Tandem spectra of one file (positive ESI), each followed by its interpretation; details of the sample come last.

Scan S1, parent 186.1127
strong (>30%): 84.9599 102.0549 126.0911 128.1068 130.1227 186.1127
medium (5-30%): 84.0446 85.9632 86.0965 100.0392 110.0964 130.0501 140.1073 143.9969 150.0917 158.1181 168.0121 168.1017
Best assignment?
C9H16NO3+; most likely C9H15NO3 as [M+H]+. No structure assigned. Retention time: 5.4 min.
Annotated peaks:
- 186.1127 C9H16NO3+ (precursor)
- 168.1017 C9H14NO2+
- 158.1181 C8H16NO2+
- 150.0917 C9H12NO+
- 140.1073 C8H14NO+
- 130.1227 C7H16NO+
- 130.0501 C5H8NO3+
- 128.1068 C7H14NO+
- 126.0911 C7H12NO+
- 110.0964 C7H12N+
- 102.0549 C4H8NO2+
- 100.0392 C4H6NO2+
- 86.0965 C5H12N+
- 84.0446 C4H6NO+

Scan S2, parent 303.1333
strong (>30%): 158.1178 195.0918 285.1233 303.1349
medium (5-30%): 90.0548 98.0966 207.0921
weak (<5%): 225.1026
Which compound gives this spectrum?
Best ion formula, uncertain: C16H19N2O4+. Retention time: 5.4 min.
Annotated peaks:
- 303.1349 C16H19N2O4+ (precursor)
- 285.1233 C16H17N2O3+
- 207.0921 C14H11N2+
- 195.0918 C13H11N2+
- 98.0966 C6H12N+
- 90.0548 C3H8NO2+

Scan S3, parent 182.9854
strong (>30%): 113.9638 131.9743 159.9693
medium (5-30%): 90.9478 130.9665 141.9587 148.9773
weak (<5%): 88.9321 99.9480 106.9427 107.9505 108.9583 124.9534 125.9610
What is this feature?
Likely inorganic or metal-containing ion. Retention time: 5.5 min.

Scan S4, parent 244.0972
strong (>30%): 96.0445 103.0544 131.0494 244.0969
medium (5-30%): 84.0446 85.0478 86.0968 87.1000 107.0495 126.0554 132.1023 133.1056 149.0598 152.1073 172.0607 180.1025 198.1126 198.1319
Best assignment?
Best ion formula, uncertain: C14H14NO3+. Retention time: 5.5 min.
Annotated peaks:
- 244.0969 C14H14NO3+ (precursor)
- 149.0598 C9H9O2+
- 131.0494 C9H7O+
- 126.0554 C6H8NO2+
- 107.0495 C7H7O+
- 103.0544 C8H7+
- 96.0445 C5H6NO+
- 84.0446 C4H6NO+
Chance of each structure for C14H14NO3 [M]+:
- 2-(3-hydroxypyridin-1-ium-1-yl)-3-phenylpropanoate, O=C(O)C(Cc1ccccc1)[n+]1cccc(O)c1: 30%
- something else: 70%

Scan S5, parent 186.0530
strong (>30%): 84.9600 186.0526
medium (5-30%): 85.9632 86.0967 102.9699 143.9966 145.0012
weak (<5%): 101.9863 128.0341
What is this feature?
Ion formula C9H9NNaO2+; adduct and structure open. Another ion of the same compound would help confirm this. Retention time: 5.6 min.

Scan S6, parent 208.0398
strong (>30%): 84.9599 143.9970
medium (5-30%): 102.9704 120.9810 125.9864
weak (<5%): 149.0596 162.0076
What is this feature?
Reads as calcium adduct ion (CaC7H10N3O2+). Retention time: 5.6 min.

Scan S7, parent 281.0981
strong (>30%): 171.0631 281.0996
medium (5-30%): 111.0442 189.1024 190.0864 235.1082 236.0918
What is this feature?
Best ion formula, uncertain: C12H18NaO6+. Another ion of the same compound would help confirm this. Retention time: 5.6 min.
Annotated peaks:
- 281.0996 C12H18NaO6+ (precursor)
- 171.0631 C6H12NaO4+
- 111.0442 C6H7O2+

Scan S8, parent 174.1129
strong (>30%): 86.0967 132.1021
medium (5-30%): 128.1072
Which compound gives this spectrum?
Tentatively N-acetyl-l-leucine, CC(=O)NC(CC(C)C)C(=O)O or a related isomer (C8H15NO3, [M+H]+). Retention time: 5.7 min.
Annotated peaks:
- 132.1021 C6H14NO2+
- 128.1072 C7H14NO+
- 86.0967 C5H12N+
Chance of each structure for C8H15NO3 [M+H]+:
- N-acetyl-l-leucine, CC(=O)NC(CC(C)C)C(=O)O: 63%
- N-Acetyl-allo-isoleucine, CCC(C)C(NC(C)=O)C(=O)O: 6%
- N-acetyl-d-norleucine, CCCCC(NC(C)=O)C(=O)O: 6%
- something else: 25%

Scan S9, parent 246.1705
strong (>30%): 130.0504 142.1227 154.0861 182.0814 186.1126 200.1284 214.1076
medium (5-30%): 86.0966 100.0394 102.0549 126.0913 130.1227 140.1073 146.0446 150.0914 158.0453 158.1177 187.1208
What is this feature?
Best ion formula, uncertain: C12H24NO4+. Retention time: 5.7 min.
Annotated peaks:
- 200.1284 C10H18NO3+
- 186.1126 C9H16NO3+
- 158.1177 C8H16NO2+
- 150.0914 C9H12NO+
- 146.0446 C5H8NO4+
- 142.1227 C8H16NO+
- 140.1073 C8H14NO+
- 130.1227 C7H16NO+
- 130.0504 C5H8NO3+
- 126.0913 C7H12NO+
- 102.0549 C4H8NO2+
- 100.0394 C4H6NO2+
- 86.0966 C5H12N+

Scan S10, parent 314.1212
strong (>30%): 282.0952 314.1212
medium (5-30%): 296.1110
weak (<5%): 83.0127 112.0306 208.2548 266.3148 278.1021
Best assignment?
Best ion formula, uncertain: C12H21NNaO7+. Another ion of the same compound would help confirm this. Retention time: 5.8 min.
Annotated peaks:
- 314.1212 C12H21NNaO7+ (precursor)
- 296.1110 C12H19NNaO6+
- 282.0952 C11H17NNaO6+
- 83.0127 C4H3O2+

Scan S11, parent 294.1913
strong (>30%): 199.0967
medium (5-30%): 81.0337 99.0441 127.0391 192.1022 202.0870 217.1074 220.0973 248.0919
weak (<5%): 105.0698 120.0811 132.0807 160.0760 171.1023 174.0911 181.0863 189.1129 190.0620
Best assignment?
Best ion formula, uncertain: C13H28NO6+. A better scan would help confirm this. Retention time: 5.9 min.
Annotated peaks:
- 217.1074 C10H17O5+
- 199.0967 C10H15O4+
- 192.1022 C11H14NO2+
- 127.0391 C6H7O3+
- 99.0441 C5H7O2+
- 81.0337 C5H5O+

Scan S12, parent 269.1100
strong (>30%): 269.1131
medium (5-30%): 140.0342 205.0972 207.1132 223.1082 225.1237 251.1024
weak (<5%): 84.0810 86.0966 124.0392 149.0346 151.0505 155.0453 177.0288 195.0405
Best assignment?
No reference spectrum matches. Formula: undetermined. Fragments with one fitting formula: 86.0966 C5H12N+, 84.0810 C5H10N+. Possible markers: 86.0966 (leucine or isoleucine immonium). Retention time: 6.0 min.

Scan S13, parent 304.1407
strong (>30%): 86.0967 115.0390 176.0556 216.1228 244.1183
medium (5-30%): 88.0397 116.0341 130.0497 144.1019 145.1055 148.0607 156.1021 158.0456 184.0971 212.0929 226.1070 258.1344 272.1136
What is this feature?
Best ion formula, uncertain: C13H22NO7+. Retention time: 6.1 min.
Annotated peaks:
- 272.1136 C12H18NO6+
- 258.1344 C12H20NO5+
- 244.1183 C11H18NO5+
- 226.1070 C11H16NO4+
- 216.1228 C10H18NO4+
- 212.0929 C10H14NO4+
- 184.0971 C9H14NO3+
- 176.0556 C6H10NO5+
- 158.0456 C6H8NO4+
- 156.1021 C8H14NO2+
- 148.0607 C5H10NO4+
- 144.1019 C7H14NO2+
- 130.0497 C5H8NO3+
- 116.0341 C4H6NO3+
- 115.0390 C5H7O3+
- 88.0397 C3H6NO2+
- 86.0967 C5H12N+

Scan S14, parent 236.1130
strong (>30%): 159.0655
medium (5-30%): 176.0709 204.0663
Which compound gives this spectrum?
Tentatively triacetin, CC(=O)OCC(COC(C)=O)OC(C)=O or a related isomer (C9H14O6, [M+NH4]+). Retention time: 6.1 min.
Annotated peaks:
- 159.0655 C7H11O4+
Chance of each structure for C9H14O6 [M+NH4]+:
- triacetin, CC(=O)OCC(COC(C)=O)OC(C)=O: 42%
- something else: 58%

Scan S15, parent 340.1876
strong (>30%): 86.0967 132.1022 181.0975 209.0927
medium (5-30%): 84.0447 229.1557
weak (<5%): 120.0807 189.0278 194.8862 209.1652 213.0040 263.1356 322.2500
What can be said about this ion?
C16H26N3O5+; most likely C16H25N3O5 as [M+H]+. No structure assigned. Retention time: 6.1 min.
Annotated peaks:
- 229.1557 C11H21N2O3+
- 209.0927 C10H13N2O3+
- 181.0975 C9H13N2O2+
- 132.1022 C6H14NO2+
- 86.0967 C5H12N+
- 84.0447 C4H6NO+
Chance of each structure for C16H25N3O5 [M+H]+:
- CC(C)CC(NC(=O)C1CCCN1C(=O)C1CCC(=O)N1)C(=O)O (in silico): 8%
- CCC(C)C(NC(=O)C1CCCN1C(=O)C1CCC(=O)N1)C(=O)O (in silico): 6%
- something else: 86%

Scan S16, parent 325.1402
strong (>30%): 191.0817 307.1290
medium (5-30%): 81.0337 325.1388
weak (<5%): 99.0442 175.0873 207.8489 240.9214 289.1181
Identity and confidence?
Likely Quinoxalinedione + 2Methyl +, Cc1cc2[nH]c(=O)c(=O)n(CC(O)C(O)C(O)CO)c2cc1C (C15H20N2O6, [M+H]+). Likely class: Diazanaphthalenes. Retention time: 6.2 min.
Annotated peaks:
- 325.1388 C15H21N2O6+ (precursor)
- 307.1290 C15H19N2O5+
- 191.0817 C10H11N2O2+
- 99.0442 C5H7O2+
- 81.0337 C5H5O+
Chance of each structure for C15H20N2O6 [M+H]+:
- Quinoxalinedione + 2Methyl +, Cc1cc2[nH]c(=O)c(=O)n(CC(O)C(O)C(O)CO)c2cc1C: 83%
- something else: 17%

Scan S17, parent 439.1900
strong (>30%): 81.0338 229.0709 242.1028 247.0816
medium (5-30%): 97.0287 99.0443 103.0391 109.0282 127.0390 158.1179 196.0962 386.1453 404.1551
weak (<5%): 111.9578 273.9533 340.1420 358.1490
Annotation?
C17H31N2O11+; most likely C17H27NO11 as [M+NH4]+. No structure assigned. Retention time: 6.3 min.
Annotated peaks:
- 404.1551 C17H26NO10+
- 386.1453 C17H24NO9+
- 247.0816 C10H15O7+
- 242.1028 C11H16NO5+
- 229.0709 C10H13O6+
- 196.0962 C10H14NO3+
- 158.1179 C8H16NO2+
- 127.0390 C6H7O3+
- 109.0282 C6H5O2+
- 103.0391 C4H7O3+
- 99.0443 C5H7O2+
- 97.0287 C5H5O2+
- 81.0338 C5H5O+

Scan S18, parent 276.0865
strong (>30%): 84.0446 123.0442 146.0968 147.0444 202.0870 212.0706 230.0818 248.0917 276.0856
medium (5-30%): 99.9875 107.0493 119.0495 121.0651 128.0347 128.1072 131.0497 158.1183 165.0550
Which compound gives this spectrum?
Best ion formula, uncertain: C14H14NO5+. A better scan would help confirm this. Retention time: 6.3 min.
Annotated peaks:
- 276.0856 C14H14NO5+ (precursor)
- 248.0917 C13H14NO4+
- 230.0818 C13H12NO3+
- 212.0706 C13H10NO2+
- 202.0870 C12H12NO2+
- 165.0550 C9H9O3+
- 147.0444 C9H7O2+
- 146.0968 C10H12N+
- 131.0497 C9H7O+
- 128.0347 C5H6NO3+
- 123.0442 C7H7O2+
- 121.0651 C8H9O+
- 119.0495 C8H7O+
- 107.0493 C7H7O+
- 84.0446 C4H6NO+
Chance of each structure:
- O=C(O)Cc1ccc(N2C(=O)C3CCC(O3)C2=O)cc1 as [M+H]+: 7%
- O=C(O)C1CC(=O)N(C(Cc2ccc(O)cc2)C(=O)O)C1 as [M+H-H2O]+: 3%
- something else: 90%

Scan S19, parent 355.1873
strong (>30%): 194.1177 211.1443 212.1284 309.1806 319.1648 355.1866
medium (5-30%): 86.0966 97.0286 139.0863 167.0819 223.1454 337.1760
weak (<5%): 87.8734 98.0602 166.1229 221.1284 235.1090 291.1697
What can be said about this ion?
C17H27N2O6+; most likely C17H26N2O6 as [M+H]+. No structure assigned. Retention time: 6.3 min.
Annotated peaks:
- 355.1866 C17H27N2O6+ (precursor)
- 337.1760 C17H25N2O5+
- 319.1648 C17H23N2O4+
- 309.1806 C16H25N2O4+
- 235.1090 C12H15N2O3+
- 223.1454 C12H19N2O2+
- 212.1284 C11H18NO3+
- 211.1443 C11H19N2O2+
- 194.1177 C11H16NO2+
- 167.0819 C8H11N2O2+
- 166.1229 C10H16NO+
- 139.0863 C7H11N2O+
- 98.0602 C5H8NO+
- 97.0286 C5H5O2+
- 86.0966 C5H12N+
Chance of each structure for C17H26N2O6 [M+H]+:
- CC(C)CC1C(=O)N2CCCC2C2(O)OC(C(=O)O)(C(C)C)C(=O)N12: 27%
- something else: 73%

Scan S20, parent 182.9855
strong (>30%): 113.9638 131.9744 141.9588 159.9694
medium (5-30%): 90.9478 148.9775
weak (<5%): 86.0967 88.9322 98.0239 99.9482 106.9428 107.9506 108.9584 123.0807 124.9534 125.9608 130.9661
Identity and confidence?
Likely inorganic or metal-containing ion. Retention time: 6.3 min.

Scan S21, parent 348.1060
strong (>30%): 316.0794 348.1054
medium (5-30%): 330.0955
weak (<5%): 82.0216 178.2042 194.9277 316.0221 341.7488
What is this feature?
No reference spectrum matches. Tentative formulas, best first: C15H19NNaO7+ (score 0.64, explains 65%); C21H18NO2S+ (score 0.16, explains 65%); C10H23NO10P+ (score 0.13, explains 65%). Top candidate: [M+Na]+ of C15H19NO7. Assuming C15H19NNaO7+: main product ions: 330.0955 C15H17NNaO6+, 316.0794 C14H15NNaO6+. Losses from the precursor: H2O to 330.0955, CH4O to 316.0794. Retention time: 6.3 min.

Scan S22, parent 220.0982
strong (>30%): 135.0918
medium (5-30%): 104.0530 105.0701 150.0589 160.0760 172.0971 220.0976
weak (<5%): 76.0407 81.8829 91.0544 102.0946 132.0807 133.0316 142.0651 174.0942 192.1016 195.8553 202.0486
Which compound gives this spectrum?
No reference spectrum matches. Formula: undetermined. Fragments with one fitting formula: 105.0701 C8H9+. Retention time: 6.3 min.

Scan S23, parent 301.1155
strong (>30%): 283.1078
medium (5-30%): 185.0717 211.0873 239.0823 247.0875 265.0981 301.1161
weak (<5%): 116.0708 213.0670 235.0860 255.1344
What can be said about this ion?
Tentatively 3,4,5-trihydroxy-1-(9H-pyrido[3,4-b]indol-1-yl)pentan-1-one, O=C(CC(O)C(O)CO)c1nccc2c1[nH]c1ccccc12 (C16H16N2O4, [M+H]+). Retention time: 6.3 min.
Annotated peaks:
- 301.1161 C16H17N2O4+ (precursor)
- 283.1078 C16H15N2O3+
- 265.0981 C16H13N2O2+
- 247.0875 C16H11N2O+
- 239.0823 C14H11N2O2+
- 211.0873 C13H11N2O+
- 185.0717 C11H9N2O+
- 116.0708 C5H10NO2+
Chance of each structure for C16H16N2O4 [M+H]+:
- 3,4,5-trihydroxy-1-(9H-pyrido[3,4-b]indol-1-yl)pentan-1-one, O=C(CC(O)C(O)CO)c1nccc2c1[nH]c1ccccc12: 64%
- 3,4,5-trihydroxy-2-(9H-pyrido[3,4-b]indol-1-yl)pentanal, O=CC(c1nccc2c1[nH]c1ccccc12)C(O)C(O)CO: 3%
- something else: 33%

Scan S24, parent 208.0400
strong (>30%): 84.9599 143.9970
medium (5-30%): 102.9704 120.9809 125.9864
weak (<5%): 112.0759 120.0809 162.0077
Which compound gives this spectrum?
Reads as calcium adduct ion (CaC7H10N3O2+). Retention time: 6.4 min.

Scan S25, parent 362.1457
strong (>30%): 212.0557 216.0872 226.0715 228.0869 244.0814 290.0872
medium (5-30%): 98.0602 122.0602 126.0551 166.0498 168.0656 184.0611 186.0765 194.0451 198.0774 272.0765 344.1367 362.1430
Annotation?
C15H24NO9+; most likely C15H23NO9 as [M+H]+. No structure assigned. Retention time: 6.4 min.
Annotated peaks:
- 362.1430 C15H24NO9+ (precursor)
- 344.1367 C15H22NO8+
- 290.0872 C11H16NO8+
- 272.0765 C11H14NO7+
- 244.0814 C10H14NO6+
- 228.0869 C10H14NO5+
- 226.0715 C10H12NO5+
- 216.0872 C9H14NO5+
- 212.0557 C9H10NO5+
- 198.0774 C9H12NO4+
- 194.0451 C9H8NO4+
- 186.0765 C8H12NO4+
- 184.0611 C8H10NO4+
- 168.0656 C8H10NO3+
- 166.0498 C8H8NO3+
- 126.0551 C6H8NO2+
- 122.0602 C7H8NO+
- 98.0602 C5H8NO+

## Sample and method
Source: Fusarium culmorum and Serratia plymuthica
MS platform: Q-Exactive
Study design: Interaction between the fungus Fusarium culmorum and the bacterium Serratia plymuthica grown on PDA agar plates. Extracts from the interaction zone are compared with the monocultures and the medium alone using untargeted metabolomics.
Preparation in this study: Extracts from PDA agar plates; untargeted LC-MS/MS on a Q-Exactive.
Treatment: co-culture interaction zone
Medium: PDA agar
Dataset: Fusarium - Serratia Interaction
Repository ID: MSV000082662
